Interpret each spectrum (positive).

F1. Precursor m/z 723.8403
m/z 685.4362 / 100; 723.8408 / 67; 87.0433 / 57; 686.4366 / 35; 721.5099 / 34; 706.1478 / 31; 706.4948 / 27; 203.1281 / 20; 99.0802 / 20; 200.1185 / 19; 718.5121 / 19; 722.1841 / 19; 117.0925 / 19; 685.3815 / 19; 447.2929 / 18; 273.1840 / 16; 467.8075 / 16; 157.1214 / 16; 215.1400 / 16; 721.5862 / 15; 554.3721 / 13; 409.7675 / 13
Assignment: Low-mass fragments fit 99.0802 C6H11O+, 87.0433 C4H7O2+. Formula: undetermined. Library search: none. Retention 10.8 min.

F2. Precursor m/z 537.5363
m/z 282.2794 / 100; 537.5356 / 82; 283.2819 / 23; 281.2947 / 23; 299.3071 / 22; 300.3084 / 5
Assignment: Ion formula C34H69N2O2+; adduct and structure open. A better scan would help confirm this. Retention 10.5 min.

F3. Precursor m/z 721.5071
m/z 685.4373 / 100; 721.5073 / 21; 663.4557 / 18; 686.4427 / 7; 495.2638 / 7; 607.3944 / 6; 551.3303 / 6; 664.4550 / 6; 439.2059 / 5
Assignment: Best ion formula, uncertain: C44H70N2O4P+. This ion alone may not settle the call. Much of the strong signal is not assigned to this ion. Retention 10.3 min.

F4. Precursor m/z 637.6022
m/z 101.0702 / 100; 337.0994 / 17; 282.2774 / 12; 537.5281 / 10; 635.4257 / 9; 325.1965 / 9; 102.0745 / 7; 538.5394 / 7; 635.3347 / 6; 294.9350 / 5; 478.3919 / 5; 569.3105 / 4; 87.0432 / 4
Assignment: Likely inorganic or metal-containing ion. A better scan would help confirm this. Confidence 0.66. Retention 10.5 min.

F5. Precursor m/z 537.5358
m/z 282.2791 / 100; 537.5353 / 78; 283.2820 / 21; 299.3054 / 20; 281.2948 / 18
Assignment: Tentatively N-[2-(hexadecanoylamino)ethyl]hexadecanamide, CCCCCCCCCCCCCCCC(=O)NCCNC(=O)CCCCCCCCCCCCCCC or a related isomer (C34H68N2O2, [M+H]+). Class: Fatty Acyls. Confidence 0.68. Retention 10.5 min.
Assigned peaks: 281.2948: C18H37N2+; 282.2791: C18H36NO+; 299.3054: C18H39N2O+; 537.5353: C34H69N2O2+ (precursor)
Structure candidates for C34H68N2O2 [M+H]+, most likely first: N-[2-(hexadecanoylamino)ethyl]hexadecanamide, CCCCCCCCCCCCCCCC(=O)NCCNC(=O)CCCCCCCCCCCCCCC (0.68); none of these (0.32)

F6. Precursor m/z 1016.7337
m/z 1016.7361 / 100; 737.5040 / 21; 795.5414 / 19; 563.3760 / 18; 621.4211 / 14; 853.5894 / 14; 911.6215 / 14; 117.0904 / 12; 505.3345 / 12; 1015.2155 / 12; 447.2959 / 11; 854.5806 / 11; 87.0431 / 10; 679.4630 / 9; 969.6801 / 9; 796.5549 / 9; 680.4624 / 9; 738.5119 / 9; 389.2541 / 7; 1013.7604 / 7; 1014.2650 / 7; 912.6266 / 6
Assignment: Low-mass fragments fit 117.0904 C6H13O2+, 87.0431 C4H7O2+. Formula: undetermined. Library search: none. Retention 10.3 min.

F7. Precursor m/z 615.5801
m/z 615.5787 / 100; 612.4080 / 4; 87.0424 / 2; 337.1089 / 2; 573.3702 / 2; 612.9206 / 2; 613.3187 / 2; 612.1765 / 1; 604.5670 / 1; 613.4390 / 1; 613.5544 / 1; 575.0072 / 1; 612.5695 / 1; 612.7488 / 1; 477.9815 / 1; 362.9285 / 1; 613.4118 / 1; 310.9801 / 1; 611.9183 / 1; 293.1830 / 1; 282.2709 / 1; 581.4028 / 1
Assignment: Best ion formula, uncertain: C38H76N2NaO2+. This ion alone may not settle the call. Retention 10.8 min.

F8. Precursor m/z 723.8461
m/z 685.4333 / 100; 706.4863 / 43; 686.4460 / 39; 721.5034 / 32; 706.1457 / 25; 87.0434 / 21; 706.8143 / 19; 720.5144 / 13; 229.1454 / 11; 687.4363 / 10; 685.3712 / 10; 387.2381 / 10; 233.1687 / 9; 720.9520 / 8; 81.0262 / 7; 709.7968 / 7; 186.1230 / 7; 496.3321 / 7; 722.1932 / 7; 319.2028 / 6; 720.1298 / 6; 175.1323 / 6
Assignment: Precursor loses NH3 to 706.8143. Low-mass fragments fit 87.0434 C4H7O2+. Formula: undetermined. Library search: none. Retention 10.7 min.

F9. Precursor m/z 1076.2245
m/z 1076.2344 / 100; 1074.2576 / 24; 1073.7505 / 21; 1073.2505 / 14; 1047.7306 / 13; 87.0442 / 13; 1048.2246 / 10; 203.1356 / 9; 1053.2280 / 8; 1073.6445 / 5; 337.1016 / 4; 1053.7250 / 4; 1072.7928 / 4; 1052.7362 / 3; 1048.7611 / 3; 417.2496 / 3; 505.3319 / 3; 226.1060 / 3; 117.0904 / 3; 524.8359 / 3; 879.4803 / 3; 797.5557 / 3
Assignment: Precursor loses CO to 1048.2246. Low-mass fragments fit 117.0904 C6H13O2+, 87.0442 C4H7O2+. Formula: undetermined. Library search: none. Retention 10.7 min.

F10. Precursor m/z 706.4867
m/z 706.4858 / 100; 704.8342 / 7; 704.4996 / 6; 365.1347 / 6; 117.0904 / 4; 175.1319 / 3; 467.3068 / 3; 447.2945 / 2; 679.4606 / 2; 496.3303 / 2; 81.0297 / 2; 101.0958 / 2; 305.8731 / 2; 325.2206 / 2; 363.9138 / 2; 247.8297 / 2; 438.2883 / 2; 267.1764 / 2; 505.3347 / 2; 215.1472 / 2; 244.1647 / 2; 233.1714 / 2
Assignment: Low-mass fragments fit 117.0904 C6H13O2+, 101.0958 C6H13O+. Formula: undetermined. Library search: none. Retention 10.6 min.

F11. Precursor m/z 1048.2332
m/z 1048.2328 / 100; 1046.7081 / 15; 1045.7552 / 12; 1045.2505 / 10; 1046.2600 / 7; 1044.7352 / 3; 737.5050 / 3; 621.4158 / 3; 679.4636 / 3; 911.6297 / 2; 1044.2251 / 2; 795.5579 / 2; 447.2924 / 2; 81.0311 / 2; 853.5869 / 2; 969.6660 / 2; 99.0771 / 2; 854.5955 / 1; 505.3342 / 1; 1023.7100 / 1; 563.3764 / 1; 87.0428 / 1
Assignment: Low-mass fragments fit 87.0428 C4H7O2+. Formula: undetermined. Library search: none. Retention 10.6 min.

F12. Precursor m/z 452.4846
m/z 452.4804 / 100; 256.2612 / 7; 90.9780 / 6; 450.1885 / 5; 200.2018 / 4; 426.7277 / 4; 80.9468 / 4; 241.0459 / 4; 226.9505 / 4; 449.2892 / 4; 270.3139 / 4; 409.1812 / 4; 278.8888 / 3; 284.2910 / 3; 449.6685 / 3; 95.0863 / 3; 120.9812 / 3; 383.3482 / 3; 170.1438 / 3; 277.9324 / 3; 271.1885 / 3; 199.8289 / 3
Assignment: Best ion formula, uncertain: C30H62NO+. A better scan would help confirm this. Retention 10.7 min.

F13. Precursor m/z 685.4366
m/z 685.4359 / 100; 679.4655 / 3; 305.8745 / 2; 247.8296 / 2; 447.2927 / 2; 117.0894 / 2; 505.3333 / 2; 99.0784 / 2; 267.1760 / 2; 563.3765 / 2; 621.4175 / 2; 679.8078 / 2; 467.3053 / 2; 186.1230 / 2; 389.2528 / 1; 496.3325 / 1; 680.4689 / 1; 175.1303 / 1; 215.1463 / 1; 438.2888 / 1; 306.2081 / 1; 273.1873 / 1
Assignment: Best ion formula, uncertain: C42H63NaO4P+. This ion alone may not settle the call. Retention 10.3 min.

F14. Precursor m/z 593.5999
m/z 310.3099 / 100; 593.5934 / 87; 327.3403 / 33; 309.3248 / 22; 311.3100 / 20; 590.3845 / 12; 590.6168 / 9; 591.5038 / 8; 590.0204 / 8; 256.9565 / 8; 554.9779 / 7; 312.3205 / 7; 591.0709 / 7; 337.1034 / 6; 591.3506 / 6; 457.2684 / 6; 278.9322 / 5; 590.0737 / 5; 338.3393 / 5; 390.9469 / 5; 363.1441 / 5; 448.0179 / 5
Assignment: Tentatively CCCCCCCCCCCCCCCCCC(=O)NCCNC(=O)CCCCCCCCCCCCCCCCC or a related isomer (C38H76N2O2, [M+H]+). A better scan would help confirm this. Confidence 0.62. Retention 10.9 min.
Assigned peaks: 309.3248: C20H41N2+; 310.3099: C20H40NO+; 338.3393: C22H44NO+; 593.5934: C38H77N2O2+ (precursor)
Structure candidates for C38H76N2O2 [M+H]+, most likely first: CCCCCCCCCCCCCCCCCC(=O)NCCNC(=O)CCCCCCCCCCCCCCCCC (0.62); CC(C)CCCCCCCCCCCCCCC(=O)NCCNC(=O)CCCCCCCCCCCCCCC(C)C (0.05); none of these (0.33)

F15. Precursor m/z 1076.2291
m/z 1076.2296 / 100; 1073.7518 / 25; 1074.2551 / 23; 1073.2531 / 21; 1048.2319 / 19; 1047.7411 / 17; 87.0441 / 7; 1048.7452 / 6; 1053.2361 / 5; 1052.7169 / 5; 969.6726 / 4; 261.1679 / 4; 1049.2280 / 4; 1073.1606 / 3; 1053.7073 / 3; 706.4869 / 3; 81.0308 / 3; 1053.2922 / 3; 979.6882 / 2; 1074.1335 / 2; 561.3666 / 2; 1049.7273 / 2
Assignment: Precursor loses CO to 1048.2319. Low-mass fragments fit 87.0441 C4H7O2+. Formula: undetermined. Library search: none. Retention 10.7 min.

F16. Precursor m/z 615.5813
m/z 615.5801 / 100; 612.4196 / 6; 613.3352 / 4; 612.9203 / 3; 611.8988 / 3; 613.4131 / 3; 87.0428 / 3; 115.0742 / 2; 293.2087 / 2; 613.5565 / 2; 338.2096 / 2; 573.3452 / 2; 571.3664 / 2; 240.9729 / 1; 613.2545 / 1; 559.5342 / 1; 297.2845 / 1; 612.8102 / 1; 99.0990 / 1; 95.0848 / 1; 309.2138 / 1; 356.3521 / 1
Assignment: Best ion formula, uncertain: C38H76N2NaO2+. This ion alone may not settle the call. Retention 10.8 min.

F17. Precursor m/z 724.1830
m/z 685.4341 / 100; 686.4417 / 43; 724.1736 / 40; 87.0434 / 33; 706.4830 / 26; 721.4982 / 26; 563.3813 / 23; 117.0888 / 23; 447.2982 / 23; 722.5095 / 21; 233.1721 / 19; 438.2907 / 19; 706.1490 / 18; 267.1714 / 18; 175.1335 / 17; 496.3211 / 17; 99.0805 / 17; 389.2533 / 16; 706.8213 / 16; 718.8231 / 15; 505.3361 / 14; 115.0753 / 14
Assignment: Low-mass fragments fit 115.0753 C6H11O2+, 99.0805 C6H11O+, 87.0434 C4H7O2+. Formula: undetermined. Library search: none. Retention 10.8 min.

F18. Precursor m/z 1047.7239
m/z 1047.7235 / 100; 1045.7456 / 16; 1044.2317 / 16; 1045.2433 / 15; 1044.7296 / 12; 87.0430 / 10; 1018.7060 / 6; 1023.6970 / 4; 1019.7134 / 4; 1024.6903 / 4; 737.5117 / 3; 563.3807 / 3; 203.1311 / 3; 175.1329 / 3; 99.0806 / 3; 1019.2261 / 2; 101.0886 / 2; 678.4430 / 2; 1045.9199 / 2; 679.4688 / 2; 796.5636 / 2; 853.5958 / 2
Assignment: Low-mass fragments fit 99.0806 C6H11O+, 87.0430 C4H7O2+. Formula: undetermined. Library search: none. Retention 10.5 min.

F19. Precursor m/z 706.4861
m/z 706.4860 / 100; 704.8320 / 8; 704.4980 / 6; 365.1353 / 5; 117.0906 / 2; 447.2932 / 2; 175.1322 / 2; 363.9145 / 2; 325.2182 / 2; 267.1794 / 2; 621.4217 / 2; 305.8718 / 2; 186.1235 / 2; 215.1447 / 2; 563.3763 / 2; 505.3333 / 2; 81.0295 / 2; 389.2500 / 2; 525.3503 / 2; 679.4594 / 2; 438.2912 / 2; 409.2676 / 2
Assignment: Low-mass fragments fit 117.0906 C6H13O2+. Formula: undetermined. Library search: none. Retention 10.6 min.

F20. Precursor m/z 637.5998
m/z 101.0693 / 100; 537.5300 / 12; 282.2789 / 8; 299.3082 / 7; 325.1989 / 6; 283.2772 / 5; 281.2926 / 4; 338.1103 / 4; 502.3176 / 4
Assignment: Likely inorganic or metal-containing ion. A better scan would help confirm this. Confidence 0.78. Retention 10.5 min.

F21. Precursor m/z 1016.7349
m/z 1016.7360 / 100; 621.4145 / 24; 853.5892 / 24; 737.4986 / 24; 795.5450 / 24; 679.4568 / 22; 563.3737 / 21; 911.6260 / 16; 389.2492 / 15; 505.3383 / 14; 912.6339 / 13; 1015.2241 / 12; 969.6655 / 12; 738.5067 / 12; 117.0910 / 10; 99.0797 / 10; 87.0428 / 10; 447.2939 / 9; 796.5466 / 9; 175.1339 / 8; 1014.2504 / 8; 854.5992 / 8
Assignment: Low-mass fragments fit 117.0910 C6H13O2+, 87.0428 C4H7O2+. Formula: undetermined. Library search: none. Retention 10.4 min.

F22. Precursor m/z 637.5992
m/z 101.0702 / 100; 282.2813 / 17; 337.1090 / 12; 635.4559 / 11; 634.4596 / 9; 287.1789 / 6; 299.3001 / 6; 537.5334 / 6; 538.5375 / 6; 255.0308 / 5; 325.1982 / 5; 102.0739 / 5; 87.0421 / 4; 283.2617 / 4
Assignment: Likely inorganic or metal-containing ion. A better scan would help confirm this. Confidence 0.78. Retention 10.5 min.

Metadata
Sample origin: Homo sapiens
Instrument: maXis
Material: feces
Study: Danone fermentation study
Accession: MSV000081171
